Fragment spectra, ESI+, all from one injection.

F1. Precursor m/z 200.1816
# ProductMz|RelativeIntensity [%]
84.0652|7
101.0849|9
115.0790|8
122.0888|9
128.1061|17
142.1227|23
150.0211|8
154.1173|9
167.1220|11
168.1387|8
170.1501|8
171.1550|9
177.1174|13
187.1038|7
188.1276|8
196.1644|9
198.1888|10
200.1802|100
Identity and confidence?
Unassigned. RT = 358 s

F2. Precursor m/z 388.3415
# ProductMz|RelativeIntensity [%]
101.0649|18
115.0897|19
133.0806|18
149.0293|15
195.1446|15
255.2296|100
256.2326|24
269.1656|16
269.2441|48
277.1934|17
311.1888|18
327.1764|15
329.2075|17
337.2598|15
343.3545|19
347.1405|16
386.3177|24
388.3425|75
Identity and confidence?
Best ion formula, uncertain: C22H46NO4+. Much of the strong signal is not assigned to this ion. RT = 359 s

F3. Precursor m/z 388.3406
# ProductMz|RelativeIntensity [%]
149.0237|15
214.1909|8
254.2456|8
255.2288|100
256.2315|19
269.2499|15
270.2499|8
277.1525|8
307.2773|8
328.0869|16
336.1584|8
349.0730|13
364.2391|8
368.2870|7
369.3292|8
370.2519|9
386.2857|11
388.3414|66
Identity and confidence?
Best ion formula, uncertain: C22H46NO4+. Much of the strong signal is not assigned to this ion. RT = 360 s

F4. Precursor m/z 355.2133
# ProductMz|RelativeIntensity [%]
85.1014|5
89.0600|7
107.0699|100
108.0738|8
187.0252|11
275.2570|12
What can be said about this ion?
[M+H]+ of C16H34O6S; probably 2-(2-dodecoxyethoxy)ethyl hydrogen sulfate, CCCCCCCCCCCCOCCOCCOS(=O)(=O)O or a near isomer. Likely class: Organic sulfuric acids and derivatives. RT = 363 s.
Structure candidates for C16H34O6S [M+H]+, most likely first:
  2-(2-dodecoxyethoxy)ethyl hydrogen sulfate, CCCCCCCCCCCCOCCOCCOS(=O)(=O)O: 74%
  not listed: 26%
Annotated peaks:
  275.2570 C16H35O3+ (SO3 lost)
  187.0252 C4H11O6S+ (C12H24 lost)
  107.0699 C4H11O3+
  89.0600 C4H9O2+
  85.1014 C6H13+

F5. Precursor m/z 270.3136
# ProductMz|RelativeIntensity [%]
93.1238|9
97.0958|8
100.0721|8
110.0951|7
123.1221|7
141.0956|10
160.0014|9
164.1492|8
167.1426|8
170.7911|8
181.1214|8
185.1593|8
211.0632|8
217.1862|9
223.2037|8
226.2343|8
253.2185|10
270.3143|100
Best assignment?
Best ion formula, uncertain: C18H40N+. A better scan would help confirm this. RT = 366 s

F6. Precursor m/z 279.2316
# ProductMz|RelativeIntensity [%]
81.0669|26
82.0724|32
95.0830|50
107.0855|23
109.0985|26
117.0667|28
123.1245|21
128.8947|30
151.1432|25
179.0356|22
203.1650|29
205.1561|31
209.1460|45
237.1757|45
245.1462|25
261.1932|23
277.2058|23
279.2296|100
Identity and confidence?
Best ion formula, uncertain: C18H31O2+. Much of the strong signal is not assigned to this ion. RT = 367 s

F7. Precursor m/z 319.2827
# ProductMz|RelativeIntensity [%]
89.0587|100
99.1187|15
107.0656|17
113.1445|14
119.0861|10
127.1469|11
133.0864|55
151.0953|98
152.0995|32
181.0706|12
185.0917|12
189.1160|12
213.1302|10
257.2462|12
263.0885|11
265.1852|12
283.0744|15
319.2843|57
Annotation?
Tentatively Triethylene Glycol Monododecyl Ether, CCCCCCCCCCCCOCCOCCOCCO or a related isomer (C18H38O4, [M+H]+). A better scan would help confirm this. RT = 369 s.
Structure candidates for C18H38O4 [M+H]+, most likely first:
  Triethylene Glycol Monododecyl Ether, CCCCCCCCCCCCOCCOCCOCCO: 18%
  2-[2-[2-(4-methylundecoxy)ethoxy]ethoxy]ethanol, CCCCCCCC(C)CCCOCCOCCOCCO: 3%
  not listed: 79%
Annotated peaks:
  319.2843 C18H39O4+ precursor
  257.2462 C16H33O2+ (C2H6O2 lost)
  151.0953 C6H15O4+ (C12H24 lost)
  127.1469 C9H19+ (C9H20O4 lost)
  119.0861 C9H11+

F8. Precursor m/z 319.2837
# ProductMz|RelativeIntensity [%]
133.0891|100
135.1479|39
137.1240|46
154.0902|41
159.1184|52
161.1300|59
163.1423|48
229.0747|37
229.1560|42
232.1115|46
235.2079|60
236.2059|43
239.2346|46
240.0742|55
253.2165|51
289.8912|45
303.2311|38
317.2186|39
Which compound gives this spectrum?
Composition C18H39O4+; not identified further. A better scan would help confirm this. Much of the strong signal is not assigned to this ion. RT = 371 s

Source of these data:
Species: Homo sapiens
Mass spectrometer: maXis
Extract: ethanol-water (1:1)
Clinical group: healthy
Method: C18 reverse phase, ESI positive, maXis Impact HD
Material: skin swab, palm
Data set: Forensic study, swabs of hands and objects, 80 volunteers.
Keywords: Forensic, Objects, Human habitat, Hands, Skin, Swab
